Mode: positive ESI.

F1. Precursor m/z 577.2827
[329.2300, 33] (C16H34NaO5+), [357.2242, 12] (C17H34NaO6+), [473.2717, 10] (C22H42NaO9+), [491.2836, 35] (C22H44NaO10+ (C3H2O3 lost)), [533.2935, 100] (C24H46NaO11+ (CO2 lost)), [577.2838, 92] (C25H46NaO13+ (precursor))
Call: Ion C25H46NaO13+, likely [M+Na]+ of C25H46O13; structure open. (p = 0.76). Retention time: 226 s.

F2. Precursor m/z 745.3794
[351.1416, 22] (C16H24NaO7+), [685.3562, 100] (C36H54NaO11+ (C2H4O2 lost)), [745.3788, 47] (C38H58NaO13+ (precursor))
Call: [M+Na]+ of C38H58O13; a weak lead is Arvenin II, CC(=O)OC(C)(C)CCC(=O)C(C)(O)C1C(O)CC2(C)C3CC=C4C(CC(OC5OC(CO)C(O)C(O)C5O)C(=O)C4(C)C)C3(C)C(=O)CC12C or something close to it. Likely class: Steroids and steroid derivatives. A better scan would help confirm this. (p = 0.67). Retention time: 226 s.
Chance of each structure for C38H58O13 [M+Na]+: Arvenin II, CC(=O)OC(C)(C)CCC(=O)C(C)(O)C1C(O)CC2(C)C3CC=C4C(CC(OC5OC(CO)C(O)C(O)C5O)C(=O)C4(C)C)C3(C)C(=O)CC12C (0.42); not listed (0.58)

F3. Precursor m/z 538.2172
[138.0914, 18] (C8H12NO+), [166.0864, 28] (C9H12NO2+), [279.0761, 12] (C16H11N2O3+), [309.1233, 16] (C18H17N2O3+), [338.0897, 22] (C18H14N2O5+•), [353.1135, 100] (C19H17N2O5+), [373.1399, 15] (C19H21N2O6+), [385.1398, 25] (C20H21N2O6+),
[506.1922, 34] (C27H28N3O7+ (CH4O lost)), [538.2188, 69] (C28H32N3O8+ (precursor))
Call: Ion C28H32N3O8+, likely [M+H]+ of C28H31N3O8; structure open. Likely class: Tetrapyrroles and derivatives. (p = 0.82). Retention time: 225 s.

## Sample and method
Species: Cucumis melo
Instrument: Q Exactive
Study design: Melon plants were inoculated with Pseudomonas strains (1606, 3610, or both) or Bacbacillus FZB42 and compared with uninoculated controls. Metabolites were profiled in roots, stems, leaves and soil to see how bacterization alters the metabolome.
Sample: material: leaf 6; treatment: uninoculated control
Data set: bacterized plants
